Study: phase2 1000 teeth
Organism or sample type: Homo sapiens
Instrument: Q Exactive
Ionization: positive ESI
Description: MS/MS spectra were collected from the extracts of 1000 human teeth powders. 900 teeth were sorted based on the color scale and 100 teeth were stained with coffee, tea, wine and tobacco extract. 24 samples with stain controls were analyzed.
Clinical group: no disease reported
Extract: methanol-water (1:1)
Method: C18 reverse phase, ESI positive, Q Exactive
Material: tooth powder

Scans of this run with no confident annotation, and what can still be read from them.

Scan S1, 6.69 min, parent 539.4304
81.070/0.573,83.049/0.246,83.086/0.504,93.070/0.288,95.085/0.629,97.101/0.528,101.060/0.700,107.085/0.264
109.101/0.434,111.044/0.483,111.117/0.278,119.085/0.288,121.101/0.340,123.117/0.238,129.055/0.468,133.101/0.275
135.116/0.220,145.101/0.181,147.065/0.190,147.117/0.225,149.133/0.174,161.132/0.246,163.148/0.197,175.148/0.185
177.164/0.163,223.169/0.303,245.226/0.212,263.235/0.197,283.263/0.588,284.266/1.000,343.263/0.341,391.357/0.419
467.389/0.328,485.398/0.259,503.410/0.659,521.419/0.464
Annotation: Tentative composition C32H59O6+. Another ion of the same compound would help confirm this.
Peak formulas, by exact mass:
  81.070 C6H9+
  83.049 C5H7O+
  83.086 C6H11+
  93.070 C7H9+
  95.085 C7H11+
  97.101 C7H13+
  101.060 C5H9O2+
  107.085 C8H11+
  109.101 C8H13+
  111.044 C6H7O2+
  111.117 C8H15+
  119.085 C9H11+
  121.101 C9H13+
  123.117 C9H15+
  129.055 C6H9O3+
  133.101 C10H13+
  135.116 C10H15+
  145.101 C11H13+
  147.065 C6H11O4+
  147.117 C11H15+
  149.133 C11H17+
  161.132 C12H17+
  163.148 C12H19+
  175.148 C13H19+
  177.164 C13H21+
  223.169 C14H23O2+
  245.226 C18H29+
  263.235 C18H31O+
  283.263 C18H35O2+
  391.357 C26H47O2+ (loss of C6H12O4)
  467.389 C32H51O2+ (loss of H8O4)
  485.398 C32H53O3+ (loss of 3 H2O)
  503.410 C32H55O4+ (loss of 2 H2O)
  521.419 C32H57O5+ (loss of H2O)

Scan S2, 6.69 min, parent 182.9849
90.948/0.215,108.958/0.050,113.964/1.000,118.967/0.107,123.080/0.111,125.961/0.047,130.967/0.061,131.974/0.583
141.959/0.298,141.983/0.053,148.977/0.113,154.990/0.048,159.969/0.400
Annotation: Likely inorganic or metal-containing ion.

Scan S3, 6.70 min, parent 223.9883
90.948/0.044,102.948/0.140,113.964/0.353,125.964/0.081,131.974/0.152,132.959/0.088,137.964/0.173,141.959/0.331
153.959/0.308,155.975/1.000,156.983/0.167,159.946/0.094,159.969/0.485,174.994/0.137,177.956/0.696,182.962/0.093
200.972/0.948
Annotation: Likely inorganic or metal-containing ion.

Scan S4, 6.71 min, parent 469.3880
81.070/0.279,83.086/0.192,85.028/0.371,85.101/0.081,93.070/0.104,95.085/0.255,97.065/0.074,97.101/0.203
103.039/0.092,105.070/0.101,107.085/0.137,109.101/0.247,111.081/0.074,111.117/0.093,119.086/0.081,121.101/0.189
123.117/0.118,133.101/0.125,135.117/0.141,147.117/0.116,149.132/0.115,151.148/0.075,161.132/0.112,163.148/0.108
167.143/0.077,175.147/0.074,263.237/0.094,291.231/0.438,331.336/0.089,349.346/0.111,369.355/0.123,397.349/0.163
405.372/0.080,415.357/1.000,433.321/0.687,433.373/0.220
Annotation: Tentative composition C28H53O5+. A better scan would help confirm this.
Peak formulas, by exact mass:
  81.070 C6H9+
  83.086 C6H11+
  85.028 C4H5O2+
  85.101 C6H13+
  93.070 C7H9+
  95.085 C7H11+
  97.065 C6H9O+
  97.101 C7H13+
  103.039 C4H7O3+
  105.070 C8H9+
  107.085 C8H11+
  109.101 C8H13+
  111.081 C7H11O+
  111.117 C8H15+
  119.086 C9H11+
  121.101 C9H13+
  123.117 C9H15+
  133.101 C10H13+
  135.117 C10H15+
  147.117 C11H15+
  149.132 C11H17+
  151.148 C11H19+
  161.132 C12H17+
  163.148 C12H19+
  167.143 C11H19O+
  175.147 C13H19+
  263.237 C18H31O+
  331.336 C24H43+ (loss of C4H10O5)
  349.346 C24H45O+ (loss of C4H8O4)
  405.372 C27H49O2+ (loss of CH2O2 + H2O)
  415.357 C28H47O2+ (loss of 3 H2O)

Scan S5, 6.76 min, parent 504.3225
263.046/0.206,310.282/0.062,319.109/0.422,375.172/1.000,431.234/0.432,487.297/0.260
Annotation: Tentatively CC(C)(C)c1cc2c(c(C(C)(C)C)c1)OP(=O)(O)Oc1c(cc(C(C)(C)C)cc1C(C)(C)C)C2 (C29H43O4P, [M+NH4]+).
Peak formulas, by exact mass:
  263.046 C13H12O4P+
  319.109 C17H20O4P+ (loss of C12H27N)
  375.172 C21H28O4P+ (loss of C8H19N)
  431.234 C25H36O4P+ (loss of C4H11N)
  487.297 C29H44O4P+ (loss of NH3)
Structure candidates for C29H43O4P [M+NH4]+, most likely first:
  CC(C)(C)c1cc2c(c(C(C)(C)C)c1)OP(=O)(O)Oc1c(cc(C(C)(C)C)cc1C(C)(C)C)C2 63%
  none of these 37%

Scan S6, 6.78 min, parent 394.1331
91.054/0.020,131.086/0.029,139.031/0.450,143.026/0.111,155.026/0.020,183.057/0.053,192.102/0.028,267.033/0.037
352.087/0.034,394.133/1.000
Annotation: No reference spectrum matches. Tentative formulas, best first: C21H26Cl2NO2+ (score 0.37, explains 100%). Low-mass fragments fit 131.086 C10H11+.

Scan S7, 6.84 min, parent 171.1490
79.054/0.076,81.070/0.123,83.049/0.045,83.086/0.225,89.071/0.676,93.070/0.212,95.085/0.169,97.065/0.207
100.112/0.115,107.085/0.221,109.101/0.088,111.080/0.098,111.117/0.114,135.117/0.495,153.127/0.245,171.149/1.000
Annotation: C9H19N2O+; most likely C9H18N2O as [M+H]+. No structure assigned.
Peak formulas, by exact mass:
  79.054 C6H7+ (loss of C3H12N2O)
  81.070 C6H9+ (loss of C3H10N2O)
  83.049 C5H7O+ (loss of C4H12N2)
  83.086 C6H11+ (loss of C3H8N2O)
  89.071 C3H9N2O+ (loss of C6H10)
  93.070 C7H9+ (loss of C2H10N2O)
  95.085 C7H11+ (loss of C2H8N2O)
  97.065 C6H9O+ (loss of C3H10N2)
  100.112 C6H14N+ (loss of C3H5NO)
  107.085 C8H11+ (loss of CH8N2O)
  109.101 C8H13+ (loss of CH6N2O)
  111.080 C7H11O+ (loss of C2H8N2)
  111.117 C8H15+ (loss of CH4N2O)
  171.149 C9H19N2O+ (precursor)

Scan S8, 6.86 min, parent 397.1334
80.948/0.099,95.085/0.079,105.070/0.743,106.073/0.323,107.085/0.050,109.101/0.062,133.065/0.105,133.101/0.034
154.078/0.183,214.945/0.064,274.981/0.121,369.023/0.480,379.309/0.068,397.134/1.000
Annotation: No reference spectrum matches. No confident formula. Low-mass fragments fit 109.101 C8H13+, 107.085 C8H11+, 105.070 C8H9+, 95.085 C7H11+.

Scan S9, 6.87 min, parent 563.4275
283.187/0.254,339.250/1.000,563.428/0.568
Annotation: Tentative composition C32H60NaO6+.
Peak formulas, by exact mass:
  283.187 C14H28NaO4+
  339.250 C18H36NaO4+
  563.428 C32H60NaO6+ (precursor)

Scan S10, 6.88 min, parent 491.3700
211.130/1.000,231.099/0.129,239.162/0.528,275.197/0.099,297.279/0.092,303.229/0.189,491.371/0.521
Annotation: Tentative composition C30H51O5+. A better scan would help confirm this. Some main peaks are unassigned, so the spectrum may be mixed.

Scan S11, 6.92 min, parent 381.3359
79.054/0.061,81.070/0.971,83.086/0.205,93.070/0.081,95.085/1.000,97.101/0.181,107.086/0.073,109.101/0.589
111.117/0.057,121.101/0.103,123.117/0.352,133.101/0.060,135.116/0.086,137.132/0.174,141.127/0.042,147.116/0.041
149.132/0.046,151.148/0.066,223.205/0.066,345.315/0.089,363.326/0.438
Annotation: A weak lead: FA 24:1;O2, C24H46O4, [M+H-H2O]+.
Peak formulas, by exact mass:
  79.054 C6H7+
  81.070 C6H9+
  83.086 C6H11+
  93.070 C7H9+
  95.085 C7H11+
  97.101 C7H13+
  107.086 C8H11+
  109.101 C8H13+
  111.117 C8H15+
  121.101 C9H13+
  123.117 C9H15+
  133.101 C10H13+
  135.116 C10H15+
  137.132 C10H17+
  141.127 C9H17O+
  147.116 C11H15+
  149.132 C11H17+
  151.148 C11H19+
  223.205 C15H27O+ (loss of C9H18O2)
  345.315 C24H41O+ (loss of 2 H2O)
  363.326 C24H43O2+ (loss of H2O)

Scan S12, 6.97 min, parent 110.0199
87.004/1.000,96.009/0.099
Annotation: Reads as magnesium adduct ion (MgC2H4N3O+).

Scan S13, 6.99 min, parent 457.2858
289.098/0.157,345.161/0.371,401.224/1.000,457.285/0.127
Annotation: C28H42O3P+; most likely C28H41O3P as [M+H]+. No structure assigned.
Peak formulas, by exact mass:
  289.098 C16H18O3P+ (loss of C12H24)
  345.161 C20H26O3P+ (loss of C8H16)
  401.224 C24H34O3P+ (loss of C4H8)
  457.285 C28H42O3P+ (precursor)
Structure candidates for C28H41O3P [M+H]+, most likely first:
  CC(C)(C)c1cc(C(C)(C)C)c2op(O)oc3c(C(C)(C)C)cc(C(C)(C)C)cc3c2c1 27%
  none of these 73%

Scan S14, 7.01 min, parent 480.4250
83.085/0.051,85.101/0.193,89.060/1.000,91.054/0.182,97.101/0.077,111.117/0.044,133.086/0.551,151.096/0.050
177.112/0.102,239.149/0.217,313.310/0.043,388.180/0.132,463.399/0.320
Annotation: Tentatively 2-[2-[2-[2-(2-hexadecoxyethoxy)ethoxy]ethoxy]ethoxy]ethanol, CCCCCCCCCCCCCCCCOCCOCCOCCOCCOCCO or a related isomer (C26H54O6, [M+NH4]+).
Peak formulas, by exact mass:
  83.085 C6H11+
  85.101 C6H13+
  91.054 C7H7+
  97.101 C7H13+
  111.117 C8H15+
  151.096 C6H15O4+
  239.149 C10H23O6+
  463.399 C26H55O6+ (loss of NH3)
Structure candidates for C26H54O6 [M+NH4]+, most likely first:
  2-[2-[2-[2-(2-hexadecoxyethoxy)ethoxy]ethoxy]ethoxy]ethanol, CCCCCCCCCCCCCCCCOCCOCCOCCOCCOCCO 68%
  none of these 32%

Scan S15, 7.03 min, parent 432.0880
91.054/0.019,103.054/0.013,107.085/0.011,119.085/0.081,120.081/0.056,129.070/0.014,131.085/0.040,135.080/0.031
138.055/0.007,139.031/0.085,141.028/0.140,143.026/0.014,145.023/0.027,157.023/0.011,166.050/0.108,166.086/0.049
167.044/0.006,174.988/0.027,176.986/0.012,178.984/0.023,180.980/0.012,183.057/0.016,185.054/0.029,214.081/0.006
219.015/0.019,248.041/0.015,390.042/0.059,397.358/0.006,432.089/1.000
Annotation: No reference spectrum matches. No confident formula. Neutral losses: C3H6 to 390.042. Low-mass fragments fit 135.080 C9H11O+, 131.085 C10H11+, 129.070 C10H9+, 120.081 C8H10N+, 119.085 C9H11+, 107.085 C8H11+, 103.054 C8H7+, 91.054 C7H7+. Commonly read as 120.081 (phenylalanine immonium), though other structures fit.
